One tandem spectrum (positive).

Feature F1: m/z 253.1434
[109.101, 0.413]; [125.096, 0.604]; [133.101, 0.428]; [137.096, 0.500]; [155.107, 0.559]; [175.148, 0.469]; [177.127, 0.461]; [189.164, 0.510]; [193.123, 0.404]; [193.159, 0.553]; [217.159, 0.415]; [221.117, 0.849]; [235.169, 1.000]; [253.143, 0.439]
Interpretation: Ion C14H21O4+, likely [M+H]+ of C14H20O4; structure open. (p = 0.82). RT = 1055 s.
Fragment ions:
  109.101: C8H13+
  125.096: C8H13O+
  133.101: C10H13+
  137.096: C9H13O+
  155.107: C9H15O2+ loss of C5H6O2
  175.148: C13H19+ loss of CH2O4
  177.127: C12H17O+ loss of C2H4O3
  193.123: C12H17O2+ loss of C2H4O2
  221.117: C13H17O3+ loss of CH4O
  253.143: precursor

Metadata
Listed for the study as a whole: Synechococcus, environmental samples
Acquired on: Q Exactive HF
Study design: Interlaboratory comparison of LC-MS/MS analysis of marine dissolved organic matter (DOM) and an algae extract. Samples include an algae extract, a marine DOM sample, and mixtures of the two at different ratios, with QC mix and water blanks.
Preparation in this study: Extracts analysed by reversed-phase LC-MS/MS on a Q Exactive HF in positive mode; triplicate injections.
Method: positive mode LC-MS/MS, Q Exactive HF
Dataset: DOM Interlab-LCMS 2021 - Lab24
